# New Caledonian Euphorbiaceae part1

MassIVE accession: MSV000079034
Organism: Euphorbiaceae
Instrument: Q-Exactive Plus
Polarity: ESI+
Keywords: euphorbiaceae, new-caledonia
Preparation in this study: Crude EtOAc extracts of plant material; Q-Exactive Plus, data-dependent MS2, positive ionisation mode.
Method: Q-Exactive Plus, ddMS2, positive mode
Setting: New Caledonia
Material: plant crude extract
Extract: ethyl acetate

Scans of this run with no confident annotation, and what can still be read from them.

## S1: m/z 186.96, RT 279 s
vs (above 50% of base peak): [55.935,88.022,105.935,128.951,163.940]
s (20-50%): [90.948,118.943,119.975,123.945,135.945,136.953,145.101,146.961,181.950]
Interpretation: Likely inorganic or metal-containing ion.

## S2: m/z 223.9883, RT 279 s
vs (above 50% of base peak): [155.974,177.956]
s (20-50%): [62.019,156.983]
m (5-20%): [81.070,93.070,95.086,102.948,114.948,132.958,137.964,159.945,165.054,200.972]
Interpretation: Likely inorganic or metal-containing ion.

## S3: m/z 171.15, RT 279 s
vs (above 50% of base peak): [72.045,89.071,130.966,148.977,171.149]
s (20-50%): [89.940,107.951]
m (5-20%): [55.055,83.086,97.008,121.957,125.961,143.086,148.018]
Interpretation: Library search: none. No confident formula. Fragments with one fitting formula: 89.071 C3H9N2O+, 83.086 C6H11+, 72.045 C3H6NO+, 55.055 C4H7+.

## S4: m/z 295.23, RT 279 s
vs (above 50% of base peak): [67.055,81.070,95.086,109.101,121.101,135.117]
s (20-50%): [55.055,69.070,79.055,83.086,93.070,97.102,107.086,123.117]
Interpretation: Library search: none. No confident formula. Fragments with one fitting formula: 95.086 C7H11+, 93.070 C7H9+, 83.086 C6H11+, 81.070 C6H9+, 79.055 C6H7+, 69.070 C5H9+, 67.055 C5H7+, 55.055 C4H7+.

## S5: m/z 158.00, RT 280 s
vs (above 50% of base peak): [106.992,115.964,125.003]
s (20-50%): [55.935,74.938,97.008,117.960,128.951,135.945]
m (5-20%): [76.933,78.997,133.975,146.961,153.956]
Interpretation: Likely inorganic or metal-containing ion.

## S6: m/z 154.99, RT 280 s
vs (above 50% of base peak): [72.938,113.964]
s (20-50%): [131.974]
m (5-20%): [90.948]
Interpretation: Likely inorganic or metal-containing ion.

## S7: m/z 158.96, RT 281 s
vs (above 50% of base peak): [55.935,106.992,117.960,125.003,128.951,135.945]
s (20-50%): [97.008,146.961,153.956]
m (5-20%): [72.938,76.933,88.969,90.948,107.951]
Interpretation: Likely inorganic or metal-containing ion.

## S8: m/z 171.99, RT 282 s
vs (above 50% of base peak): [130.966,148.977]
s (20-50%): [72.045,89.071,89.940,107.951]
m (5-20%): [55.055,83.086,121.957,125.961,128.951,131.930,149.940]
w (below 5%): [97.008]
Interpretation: Likely inorganic or metal-containing ion.

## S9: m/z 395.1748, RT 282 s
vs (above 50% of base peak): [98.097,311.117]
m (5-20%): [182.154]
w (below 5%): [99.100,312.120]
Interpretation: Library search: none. No confident formula. Fragments with one fitting formula: 98.097 C6H12N+.

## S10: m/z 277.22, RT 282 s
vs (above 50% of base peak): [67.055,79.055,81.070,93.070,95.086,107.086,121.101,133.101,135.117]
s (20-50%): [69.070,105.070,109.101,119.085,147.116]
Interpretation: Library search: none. No confident formula. Fragments with one fitting formula: 69.070 C5H9+, 67.055 C5H7+.

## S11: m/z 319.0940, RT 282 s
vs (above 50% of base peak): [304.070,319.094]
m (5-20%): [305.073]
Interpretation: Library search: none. No confident formula.

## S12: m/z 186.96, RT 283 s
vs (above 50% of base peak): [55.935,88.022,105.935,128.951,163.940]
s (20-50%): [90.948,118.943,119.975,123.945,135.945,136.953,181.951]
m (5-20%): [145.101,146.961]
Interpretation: Likely inorganic or metal-containing ion.

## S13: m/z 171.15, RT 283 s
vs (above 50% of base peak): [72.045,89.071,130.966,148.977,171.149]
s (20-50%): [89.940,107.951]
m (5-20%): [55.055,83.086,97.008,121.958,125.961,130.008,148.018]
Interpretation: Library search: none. No confident formula. Fragments with one fitting formula: 89.071 C3H9N2O+, 83.086 C6H11+, 72.045 C3H6NO+, 55.055 C4H7+.

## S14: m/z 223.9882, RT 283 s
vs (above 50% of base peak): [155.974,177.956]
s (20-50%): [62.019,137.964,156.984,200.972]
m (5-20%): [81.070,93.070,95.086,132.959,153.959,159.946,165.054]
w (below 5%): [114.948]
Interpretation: Likely inorganic or metal-containing ion.

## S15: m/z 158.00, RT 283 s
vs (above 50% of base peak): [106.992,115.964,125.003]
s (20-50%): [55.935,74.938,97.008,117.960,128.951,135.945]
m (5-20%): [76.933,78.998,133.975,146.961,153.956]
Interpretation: Likely inorganic or metal-containing ion.

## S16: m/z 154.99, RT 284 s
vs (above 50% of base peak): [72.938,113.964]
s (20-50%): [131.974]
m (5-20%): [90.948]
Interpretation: Likely inorganic or metal-containing ion.

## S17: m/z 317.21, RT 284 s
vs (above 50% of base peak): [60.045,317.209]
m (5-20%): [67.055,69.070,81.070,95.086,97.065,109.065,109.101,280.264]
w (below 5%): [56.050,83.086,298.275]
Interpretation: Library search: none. No confident formula. Fragments with one fitting formula: 109.101 C8H13+, 109.065 C7H9O+, 97.065 C6H9O+, 95.086 C7H11+, 81.070 C6H9+, 69.070 C5H9+, 67.055 C5H7+, 60.045 C2H6NO+.

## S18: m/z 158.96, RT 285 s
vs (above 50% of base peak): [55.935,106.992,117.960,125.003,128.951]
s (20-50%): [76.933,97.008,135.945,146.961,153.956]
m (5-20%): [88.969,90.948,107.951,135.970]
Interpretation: Reads as calcium adduct ion (CaC4H2NO2Na+).

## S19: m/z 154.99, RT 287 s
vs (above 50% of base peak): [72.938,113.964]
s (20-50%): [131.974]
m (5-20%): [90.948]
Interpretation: Likely inorganic or metal-containing ion.

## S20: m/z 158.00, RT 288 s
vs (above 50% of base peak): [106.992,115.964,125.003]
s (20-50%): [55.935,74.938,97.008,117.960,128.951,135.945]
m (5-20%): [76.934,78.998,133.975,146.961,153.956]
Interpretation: Likely inorganic or metal-containing ion.

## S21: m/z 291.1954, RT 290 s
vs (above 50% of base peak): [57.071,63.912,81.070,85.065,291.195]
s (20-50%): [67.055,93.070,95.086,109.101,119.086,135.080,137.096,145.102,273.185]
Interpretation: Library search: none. No confident formula. Fragments with one fitting formula: 145.102 C11H13+, 119.086 C9H11+, 109.101 C8H13+, 95.086 C7H11+, 93.070 C7H9+, 85.065 C5H9O+, 81.070 C6H9+, 67.055 C5H7+.

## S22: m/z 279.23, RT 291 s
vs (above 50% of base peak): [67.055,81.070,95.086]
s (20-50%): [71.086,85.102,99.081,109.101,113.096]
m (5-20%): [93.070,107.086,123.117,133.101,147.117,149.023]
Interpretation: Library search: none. No confident formula. Fragments with one fitting formula: 147.117 C11H15+, 113.096 C7H13O+, 99.081 C6H11O+, 85.102 C6H13+, 71.086 C5H11+, 67.055 C5H7+.

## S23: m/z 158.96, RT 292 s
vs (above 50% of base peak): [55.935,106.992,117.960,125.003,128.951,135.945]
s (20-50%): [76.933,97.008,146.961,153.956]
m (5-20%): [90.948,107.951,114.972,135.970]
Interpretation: Reads as calcium adduct ion (CaC4H2NO2Na+).

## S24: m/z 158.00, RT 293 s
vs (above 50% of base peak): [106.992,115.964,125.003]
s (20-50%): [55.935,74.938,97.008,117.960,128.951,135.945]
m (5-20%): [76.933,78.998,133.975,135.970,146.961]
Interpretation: Likely inorganic or metal-containing ion. A better scan would help confirm this.

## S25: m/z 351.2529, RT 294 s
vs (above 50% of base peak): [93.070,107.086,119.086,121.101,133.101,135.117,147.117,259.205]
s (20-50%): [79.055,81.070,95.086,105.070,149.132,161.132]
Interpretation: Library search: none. No confident formula. Fragments with one fitting formula: 161.132 C12H17+, 147.117 C11H15+, 119.086 C9H11+, 107.086 C8H11+, 105.070 C8H9+, 95.086 C7H11+, 93.070 C7H9+, 81.070 C6H9+, 79.055 C6H7+.

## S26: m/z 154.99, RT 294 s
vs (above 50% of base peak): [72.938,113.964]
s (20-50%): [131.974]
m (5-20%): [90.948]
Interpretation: Likely inorganic or metal-containing ion.

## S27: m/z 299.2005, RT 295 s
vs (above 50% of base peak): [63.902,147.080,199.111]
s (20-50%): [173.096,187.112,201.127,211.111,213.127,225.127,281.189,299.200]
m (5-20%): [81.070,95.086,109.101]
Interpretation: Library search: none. No confident formula. Fragments with one fitting formula: 109.101 C8H13+, 95.086 C7H11+, 81.070 C6H9+.

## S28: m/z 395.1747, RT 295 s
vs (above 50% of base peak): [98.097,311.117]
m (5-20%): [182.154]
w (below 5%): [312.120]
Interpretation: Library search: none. No confident formula. Fragments with one fitting formula: 98.097 C6H12N+.

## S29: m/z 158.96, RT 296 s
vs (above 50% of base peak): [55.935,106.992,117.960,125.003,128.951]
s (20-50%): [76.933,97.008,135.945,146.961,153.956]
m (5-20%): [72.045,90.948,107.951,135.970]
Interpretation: Reads as calcium adduct ion (CaC4H2NO2Na+).
